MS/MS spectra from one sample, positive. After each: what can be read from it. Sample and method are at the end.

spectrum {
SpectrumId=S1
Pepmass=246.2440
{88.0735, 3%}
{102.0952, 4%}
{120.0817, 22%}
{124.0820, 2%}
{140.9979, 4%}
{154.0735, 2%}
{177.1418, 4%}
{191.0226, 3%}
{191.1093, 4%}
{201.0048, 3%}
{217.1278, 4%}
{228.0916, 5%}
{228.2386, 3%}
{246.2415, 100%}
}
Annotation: Best ion formula, uncertain: C14H32NO2+. A better scan would help confirm this. RT 3.0 min.

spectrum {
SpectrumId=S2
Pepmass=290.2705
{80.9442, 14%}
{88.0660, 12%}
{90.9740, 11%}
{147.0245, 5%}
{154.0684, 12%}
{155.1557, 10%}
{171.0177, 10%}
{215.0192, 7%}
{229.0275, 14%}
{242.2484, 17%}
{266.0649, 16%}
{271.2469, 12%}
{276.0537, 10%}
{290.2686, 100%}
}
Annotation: Best ion formula, uncertain: C16H36NO3+. A better scan would help confirm this. RT 3.4 min.

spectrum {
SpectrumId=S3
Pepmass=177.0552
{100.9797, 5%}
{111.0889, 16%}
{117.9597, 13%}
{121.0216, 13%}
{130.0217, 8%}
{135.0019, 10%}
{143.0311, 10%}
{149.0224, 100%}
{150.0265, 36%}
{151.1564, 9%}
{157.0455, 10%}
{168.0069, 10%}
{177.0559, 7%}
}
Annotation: The ion is C10H9O3+. A better scan would help confirm this. Estimated probability 0.98. RT 3.5 min.
Candidates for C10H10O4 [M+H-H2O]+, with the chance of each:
- Monoethyl phthalate, CCOC(=O)c1ccccc1C(=O)O, p=0.32
- something else, p=0.68
Peak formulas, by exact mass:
- 177.0559 C10H9O3+ precursor
- 149.0224 C8H5O3+ (loss of C2H4)

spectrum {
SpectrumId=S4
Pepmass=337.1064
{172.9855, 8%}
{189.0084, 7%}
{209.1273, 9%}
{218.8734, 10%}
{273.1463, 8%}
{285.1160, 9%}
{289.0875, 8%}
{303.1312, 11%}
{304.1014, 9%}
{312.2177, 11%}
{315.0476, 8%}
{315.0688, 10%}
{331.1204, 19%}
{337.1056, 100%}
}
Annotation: Best ion formula, uncertain: C18H18NaO5+. Another ion of the same compound would help confirm this. RT 4.2 min.

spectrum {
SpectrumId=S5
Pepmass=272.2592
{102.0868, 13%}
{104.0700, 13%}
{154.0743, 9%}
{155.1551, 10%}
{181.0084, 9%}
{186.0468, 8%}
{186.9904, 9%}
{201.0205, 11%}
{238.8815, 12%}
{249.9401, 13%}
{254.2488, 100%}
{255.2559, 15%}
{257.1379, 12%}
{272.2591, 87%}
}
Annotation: Best ion formula, uncertain: C16H34NO2+. Estimated probability 0.79. RT 3.5 min.
Candidates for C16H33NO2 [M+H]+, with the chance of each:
- 3-dehydrohexadecasphinganine, CCCCCCCCCCCCCC(=O)C(N)CO, p=0.17
- something else, p=0.83
Peak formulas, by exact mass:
- 272.2591 C16H34NO2+ precursor
- 254.2488 C16H32NO+ (loss of H2O)
- 104.0700 C4H10NO2+ (loss of C12H24)

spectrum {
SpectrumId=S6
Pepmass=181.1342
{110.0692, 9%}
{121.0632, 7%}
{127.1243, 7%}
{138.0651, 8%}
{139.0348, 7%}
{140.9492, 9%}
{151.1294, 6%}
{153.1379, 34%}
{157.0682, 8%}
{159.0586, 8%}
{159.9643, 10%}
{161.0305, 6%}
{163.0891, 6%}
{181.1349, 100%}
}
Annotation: Mass differences fit CO to 153.1379. Small ions: 153.1379 C9H17N2+. RT 3.9 min.

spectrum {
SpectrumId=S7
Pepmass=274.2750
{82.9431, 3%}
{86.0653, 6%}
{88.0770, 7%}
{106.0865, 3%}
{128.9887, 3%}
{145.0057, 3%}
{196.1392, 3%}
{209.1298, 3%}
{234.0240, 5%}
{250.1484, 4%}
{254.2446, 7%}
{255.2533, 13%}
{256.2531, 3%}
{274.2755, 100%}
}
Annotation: Best ion formula, uncertain: C16H36NO2+. RT 3.5 min.

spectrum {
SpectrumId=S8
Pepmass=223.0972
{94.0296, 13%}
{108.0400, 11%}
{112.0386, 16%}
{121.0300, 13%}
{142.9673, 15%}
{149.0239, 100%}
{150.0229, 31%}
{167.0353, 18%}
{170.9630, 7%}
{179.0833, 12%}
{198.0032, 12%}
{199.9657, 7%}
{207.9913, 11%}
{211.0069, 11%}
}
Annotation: Ion C12H15O4+, likely [M+H]+ of C12H14O4; structure open. Much of the strong signal is not assigned to this ion. RT 3.2 min.

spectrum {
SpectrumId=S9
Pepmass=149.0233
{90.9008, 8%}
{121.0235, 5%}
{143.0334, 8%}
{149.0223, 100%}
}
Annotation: Best ion formula, uncertain: C8H5O3+. RT 3.2 min.

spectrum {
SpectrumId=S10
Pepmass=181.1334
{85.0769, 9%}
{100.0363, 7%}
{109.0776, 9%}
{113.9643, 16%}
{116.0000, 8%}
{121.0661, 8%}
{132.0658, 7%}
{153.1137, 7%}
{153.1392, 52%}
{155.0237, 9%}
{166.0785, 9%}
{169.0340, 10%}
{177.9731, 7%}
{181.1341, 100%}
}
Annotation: Ion C10H17N2O+, likely [M+H]+ of C10H16N2O; structure open. RT 4.5 min.

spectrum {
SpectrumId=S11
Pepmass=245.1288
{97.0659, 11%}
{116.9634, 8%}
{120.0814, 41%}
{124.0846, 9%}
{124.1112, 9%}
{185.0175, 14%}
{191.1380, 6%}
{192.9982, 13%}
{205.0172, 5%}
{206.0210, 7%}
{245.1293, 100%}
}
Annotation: Ion C14H17N2O2+, likely [M+H]+ of C14H16N2O2; structure open. RT 4.4 min.

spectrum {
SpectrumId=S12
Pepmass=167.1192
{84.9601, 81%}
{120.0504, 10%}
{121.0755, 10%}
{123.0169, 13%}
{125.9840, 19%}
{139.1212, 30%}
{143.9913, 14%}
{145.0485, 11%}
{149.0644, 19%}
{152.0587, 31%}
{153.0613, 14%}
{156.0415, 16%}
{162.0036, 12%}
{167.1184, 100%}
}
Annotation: Best ion formula, uncertain: C9H15N2O+. A better scan would help confirm this. Much of the strong signal is not assigned to this ion. RT 4.1 min.

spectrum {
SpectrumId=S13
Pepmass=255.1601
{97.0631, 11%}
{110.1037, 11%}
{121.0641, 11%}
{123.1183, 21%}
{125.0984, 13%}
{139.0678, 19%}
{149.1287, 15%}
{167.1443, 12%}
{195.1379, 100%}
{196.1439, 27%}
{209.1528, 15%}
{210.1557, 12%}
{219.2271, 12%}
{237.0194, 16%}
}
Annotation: Best ion formula, uncertain: C14H23O4+. RT 3.4 min.

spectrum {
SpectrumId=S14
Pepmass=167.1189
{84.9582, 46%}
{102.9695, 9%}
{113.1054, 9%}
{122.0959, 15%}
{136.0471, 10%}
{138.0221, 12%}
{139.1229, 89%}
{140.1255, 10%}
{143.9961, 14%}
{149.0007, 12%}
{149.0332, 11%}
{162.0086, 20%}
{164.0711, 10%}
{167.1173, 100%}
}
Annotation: Best ion formula, uncertain: C9H15N2O+. RT 3.3 min.

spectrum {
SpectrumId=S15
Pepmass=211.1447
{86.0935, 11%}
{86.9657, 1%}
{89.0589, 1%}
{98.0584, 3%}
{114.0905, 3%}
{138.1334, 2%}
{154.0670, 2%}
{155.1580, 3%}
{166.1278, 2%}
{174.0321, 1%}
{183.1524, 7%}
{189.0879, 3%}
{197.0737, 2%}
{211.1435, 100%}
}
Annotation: Best ion formula, uncertain: C11H19N2O2+. RT 3.7 min.

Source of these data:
Mass spectrometer: maXis
This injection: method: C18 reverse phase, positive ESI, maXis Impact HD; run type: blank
Study: HMP cultures full set
Keywords: bacteria, cultures, gut
